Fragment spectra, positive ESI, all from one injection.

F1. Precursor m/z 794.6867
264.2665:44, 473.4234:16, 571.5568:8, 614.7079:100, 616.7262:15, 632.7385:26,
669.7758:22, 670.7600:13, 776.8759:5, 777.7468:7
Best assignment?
Tentative composition C48H92NO7+. Much of the strong signal is not assigned to this ion. Retention 24.6 min.

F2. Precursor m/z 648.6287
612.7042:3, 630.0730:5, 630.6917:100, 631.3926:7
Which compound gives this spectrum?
Likely inorganic or metal-containing ion. (p = 0.80). Retention 24.5 min.

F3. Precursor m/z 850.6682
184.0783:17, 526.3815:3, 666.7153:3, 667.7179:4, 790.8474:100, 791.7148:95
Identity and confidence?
Tentative composition C50H93NO7P+. A better scan would help confirm this. Much of the strong signal is not assigned to this ion. Retention 23.8 min.

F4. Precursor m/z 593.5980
309.3271:24 C20H41N2+, 310.3111:100 C20H40NO+, 327.3375:31 C20H43N2O+
What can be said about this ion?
Likely CCCCCCCCCCCCCCCCCC(=O)NCCNC(=O)CCCCCCCCCCCCCCCCC or a close isomer (C38H76N2O2, [M+H]+). Class: Fatty Acyls. (p = 0.75). Retention 24.0 min.
Ranked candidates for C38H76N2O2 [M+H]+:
CCCCCCCCCCCCCCCCCC(=O)NCCNC(=O)CCCCCCCCCCCCCCCCC: 0.75
something else: 0.25

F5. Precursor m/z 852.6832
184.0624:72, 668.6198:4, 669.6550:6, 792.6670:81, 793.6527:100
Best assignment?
Tentative composition C50H95NO7P+. A better scan would help confirm this. Retention 23.3 min.

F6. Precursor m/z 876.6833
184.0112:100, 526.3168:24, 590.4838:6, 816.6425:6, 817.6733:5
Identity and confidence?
Tentative composition C52H95NO7P+. A better scan would help confirm this. Much of the strong signal is not assigned to this ion. Retention 23.8 min.

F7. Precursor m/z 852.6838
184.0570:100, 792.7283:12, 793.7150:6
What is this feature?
Tentative composition C50H95NO7P+. A better scan would help confirm this. Retention 23.9 min.

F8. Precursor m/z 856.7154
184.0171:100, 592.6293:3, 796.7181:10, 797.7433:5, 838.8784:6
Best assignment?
Composition C50H99NO7P+; not identified further. A better scan would help confirm this. Retention 24.7 min.

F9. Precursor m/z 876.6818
183.9956:100, 528.4333:4, 692.6464:7, 693.6251:9, 815.7546:7, 816.6992:57,
817.6519:27 C50H90O6P+ loss of C2H5NO, 858.7618:4, 859.7809:5, 876.6855:20 C52H95NO7P+ (precursor)
Identity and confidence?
Tentatively the lipid PC O-44:6 (C52H94NO7P, [M+H]+). A better scan would help confirm this. (p = 0.67). Retention 23.3 min.

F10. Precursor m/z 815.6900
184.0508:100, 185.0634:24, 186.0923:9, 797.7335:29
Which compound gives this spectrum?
Tentative composition C47H94N2O6P+. What was isolated is the M+2 isotope of that ion. Retention 23.4 min.

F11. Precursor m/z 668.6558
264.2692:35 C18H34N+, 265.2532:12 C18H33O+, 282.2799:52 C18H36NO+, 283.2639:69 C18H35O2+, 300.2904:56 C18H38NO2+, 311.2951:70 C20H39O2+,
318.3008:22 C18H40NO3+, 368.3896:17 C24H50NO+, 632.6360:21 C42H82NO2+ loss of 2 H2O, 650.6461:100 C42H84NO3+ loss of H2O
What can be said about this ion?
Likely the lipid Cer 42:0;O3 (C42H85NO4, [M+H]+). (p = 0.75). Retention 24.8 min.

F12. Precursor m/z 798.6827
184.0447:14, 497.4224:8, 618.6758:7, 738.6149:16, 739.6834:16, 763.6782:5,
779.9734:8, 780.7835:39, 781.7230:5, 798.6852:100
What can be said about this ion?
Composition C47H92NO8+; not identified further. A better scan would help confirm this. Retention 24.1 min.

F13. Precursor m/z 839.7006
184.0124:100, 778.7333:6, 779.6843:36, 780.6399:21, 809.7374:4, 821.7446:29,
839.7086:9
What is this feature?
Tentative composition C49H96N2O6P+. A better scan would help confirm this. Retention 23.3 min.

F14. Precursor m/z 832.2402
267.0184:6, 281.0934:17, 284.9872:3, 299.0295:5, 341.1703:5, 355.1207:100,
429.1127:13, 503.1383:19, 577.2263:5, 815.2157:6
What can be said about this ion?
Likely siloxane background ion. A better scan would help confirm this. (p = 0.93). Retention 23.6 min.

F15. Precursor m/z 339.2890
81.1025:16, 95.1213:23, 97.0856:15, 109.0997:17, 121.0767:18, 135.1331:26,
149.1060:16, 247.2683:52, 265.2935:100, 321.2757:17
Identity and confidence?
Composition C21H39O3+; not identified further. A better scan would help confirm this. Retention 23.4 min.

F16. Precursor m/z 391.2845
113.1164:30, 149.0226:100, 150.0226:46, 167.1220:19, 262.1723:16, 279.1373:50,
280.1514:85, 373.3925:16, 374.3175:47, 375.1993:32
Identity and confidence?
Tentative composition C24H39O4+. Retention 24.9 min.

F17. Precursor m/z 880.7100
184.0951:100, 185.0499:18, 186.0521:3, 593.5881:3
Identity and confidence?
Tentative composition C52H99NO7P+. A better scan would help confirm this. Retention 23.9 min.

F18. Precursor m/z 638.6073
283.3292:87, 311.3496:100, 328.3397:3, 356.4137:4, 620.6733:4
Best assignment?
Tentative composition C40H80NO4+. Much of the strong signal is not assigned to this ion. Retention 23.7 min.

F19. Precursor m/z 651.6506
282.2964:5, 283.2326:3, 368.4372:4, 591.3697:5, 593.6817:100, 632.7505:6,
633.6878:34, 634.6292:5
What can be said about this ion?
Likely inorganic or metal-containing ion. A better scan would help confirm this. (p = 0.78). Retention 24.0 min.

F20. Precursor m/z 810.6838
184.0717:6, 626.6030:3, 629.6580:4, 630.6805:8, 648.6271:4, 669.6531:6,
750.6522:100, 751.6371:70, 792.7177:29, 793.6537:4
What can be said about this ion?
Tentative composition C48H92NO8+. A better scan would help confirm this. Retention 23.5 min.

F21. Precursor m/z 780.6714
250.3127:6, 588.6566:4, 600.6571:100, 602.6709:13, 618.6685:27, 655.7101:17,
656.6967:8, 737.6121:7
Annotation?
Likely formula C47H91NO8 ([M+H-H2O]+, ion C47H90NO7+). Class: Sphingolipids. A better scan would help confirm this. (p = 0.92). Retention 24.1 min.

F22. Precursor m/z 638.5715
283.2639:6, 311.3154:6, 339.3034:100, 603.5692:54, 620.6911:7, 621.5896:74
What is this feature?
Composition C39H76NO5+; not identified further. A better scan would help confirm this. Much of the strong signal is not assigned to this ion. Retention 23.4 min.

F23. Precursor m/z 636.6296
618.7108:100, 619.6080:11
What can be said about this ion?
Tentative composition C41H82NO3+. A better scan would help confirm this. Much of the strong signal is not assigned to this ion. Retention 25.0 min.

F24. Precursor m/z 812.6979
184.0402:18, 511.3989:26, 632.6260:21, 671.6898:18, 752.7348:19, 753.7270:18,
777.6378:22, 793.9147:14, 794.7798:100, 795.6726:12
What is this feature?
Tentative composition C48H94NO8+. Retention 24.6 min.

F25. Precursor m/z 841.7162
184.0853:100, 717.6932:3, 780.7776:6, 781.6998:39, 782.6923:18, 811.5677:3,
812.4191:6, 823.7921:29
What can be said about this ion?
Likely formula C49H97N2O6P ([M+H]+, ion C49H98N2O6P+). Class: Sphingolipids. A better scan would help confirm this. (p = 0.86). Retention 24.2 min.

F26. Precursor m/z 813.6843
184.0639:100 C11H8N2O+•, 753.6798:16, 754.7190:5, 795.7372:22
Identity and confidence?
Likely the lipid SM 42:2;O2 (C47H93N2O6P, [M+H]+). A better scan would help confirm this. (p = 0.79). Retention 23.6 min.

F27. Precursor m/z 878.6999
184.0524:100, 818.7704:13, 819.6981:9 C51H96O5P+ loss of CHNO2
Identity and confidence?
Likely formula C52H98NO8P ([M+H-H2O]+, ion C52H97NO7P+). (p = 0.72). Retention 24.0 min.

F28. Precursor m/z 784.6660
184.0708:10, 420.3064:6, 421.3416:9, 483.3710:11 C28H51O6+, 604.6188:22, 622.5975:8,
724.6621:7, 749.6662:9, 766.6582:100 C46H88NO7+ loss of H2O, 767.4559:7
Annotation?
Tentative composition C46H90NO8+. (p = 0.82). Retention 23.5 min.

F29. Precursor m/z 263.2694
104.9924:5, 132.1385:100 C7H18NO+
What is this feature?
Tentative composition C14H35N2O2+. (p = 0.74). Retention 24.9 min.

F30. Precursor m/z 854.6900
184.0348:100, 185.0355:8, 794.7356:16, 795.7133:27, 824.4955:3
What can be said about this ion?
Tentative composition C50H95NO7P+. What was isolated is the M+2 isotope of that ion. Retention 24.0 min.

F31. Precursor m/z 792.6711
252.2694:12 C17H34N+, 264.2690:100 C18H34N+, 282.2799:12 C18H36NO+, 614.6251:4 C42H80NO+, 667.6212:3
Best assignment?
Likely the lipid HexCer 42:2;O2 (C48H91NO8, [M+H-H2O]+). (p = 0.82). Retention 23.5 min.

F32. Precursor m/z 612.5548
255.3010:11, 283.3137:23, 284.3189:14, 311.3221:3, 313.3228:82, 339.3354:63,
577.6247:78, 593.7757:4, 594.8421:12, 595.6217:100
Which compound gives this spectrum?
Tentative composition C37H74NO5+. A better scan would help confirm this. Retention 23.3 min.

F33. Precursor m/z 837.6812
146.9822:10 C2H5NaO4P+, 654.6177:100, 655.6259:3, 778.6097:43 C44H86NNaO6P+ loss of C3H9N, 837.6841:4 C47H95N2NaO6P+ (precursor)
Identity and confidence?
Likely the lipid SM 42:1;O2 (C47H95N2O6P, [M+Na]+). (p = 0.83). Retention 24.4 min.

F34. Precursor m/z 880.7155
184.0390:100 C11H6NO2+, 592.5262:4, 697.6500:5 C47H85O3+, 820.6798:7, 821.6812:9 C50H94O6P+ loss of C2H5NO, 862.8248:5
Annotation?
Tentative composition C52H99NO7P+. A better scan would help confirm this. (p = 0.73). Retention 24.3 min.

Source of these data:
Organism: Homo sapiens
MS platform: LTQ Velos ETD
Study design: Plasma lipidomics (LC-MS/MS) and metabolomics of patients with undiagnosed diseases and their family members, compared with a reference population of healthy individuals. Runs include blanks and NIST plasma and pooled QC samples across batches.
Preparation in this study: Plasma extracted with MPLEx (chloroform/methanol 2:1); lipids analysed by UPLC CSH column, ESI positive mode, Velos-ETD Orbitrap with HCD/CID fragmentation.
Material: blood plasma
Method: LC-MS/MS lipidomics, positive mode
Title: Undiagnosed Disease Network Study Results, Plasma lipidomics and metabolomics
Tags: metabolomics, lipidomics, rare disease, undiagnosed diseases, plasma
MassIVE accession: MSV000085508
